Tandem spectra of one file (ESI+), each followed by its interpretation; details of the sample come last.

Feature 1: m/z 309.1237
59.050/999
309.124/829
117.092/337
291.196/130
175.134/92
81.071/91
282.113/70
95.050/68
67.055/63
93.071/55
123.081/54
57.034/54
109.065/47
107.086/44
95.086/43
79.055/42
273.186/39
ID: By mass alone: 123.081 C8H11O+, 117.092 C6H13O2+, 95.050 C6H7O+, 93.071 C7H9+, 81.071 C6H9+. RT = 11.5 min

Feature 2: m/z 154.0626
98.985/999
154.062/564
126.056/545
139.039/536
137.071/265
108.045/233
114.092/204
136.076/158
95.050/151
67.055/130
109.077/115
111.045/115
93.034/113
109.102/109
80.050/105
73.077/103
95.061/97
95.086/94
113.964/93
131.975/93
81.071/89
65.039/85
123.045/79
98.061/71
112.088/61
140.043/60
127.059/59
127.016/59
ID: By mass alone: 139.039 C7H7O3+, 126.056 C6H8NO2+, 123.045 C7H7O2+, 111.045 C6H7O2+, 108.045 C6H6NO+, 98.061 C5H8NO+, 95.061 C5H7N2+, 95.050 C6H7O+, 93.034 C6H5O+, 81.071 C6H9+, 80.050 C5H6N+. RT = 11.5 min

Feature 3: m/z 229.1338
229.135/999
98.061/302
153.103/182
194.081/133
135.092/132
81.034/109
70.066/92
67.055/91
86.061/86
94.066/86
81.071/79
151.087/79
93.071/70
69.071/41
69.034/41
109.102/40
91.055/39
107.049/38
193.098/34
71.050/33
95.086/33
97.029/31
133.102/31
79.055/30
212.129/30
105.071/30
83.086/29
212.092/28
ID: Ion C14H17N2O+, likely [M+H]+ of C14H16N2O; structure open. Confidence 0.78. RT = 11.5 min.
Fragment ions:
- 67.055 C5H7+
- 69.034 C4H5O+
- 69.071 C5H9+
- 70.066 C4H8N+
- 71.050 C4H7O+
- 79.055 C6H7+
- 81.034 C5H5O+
- 81.071 C6H9+
- 83.086 C6H11+
- 86.061 C4H8NO+
- 91.055 C7H7+
- 93.071 C7H9+
- 94.066 C6H8N+
- 95.086 C7H11+
- 98.061 C5H8NO+
- 105.071 C8H9+
- 107.049 C7H7O+
- 109.102 C8H13+
- 133.102 C10H13+
- 135.092 C8H11N2+
- 151.087 C8H11N2O+
- 153.103 C8H13N2O+
- 229.135 C14H17N2O+ (precursor)

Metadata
Sample origin: Cyrtopodium glutiniferum
MS platform: Q Exactive Plus
Preparation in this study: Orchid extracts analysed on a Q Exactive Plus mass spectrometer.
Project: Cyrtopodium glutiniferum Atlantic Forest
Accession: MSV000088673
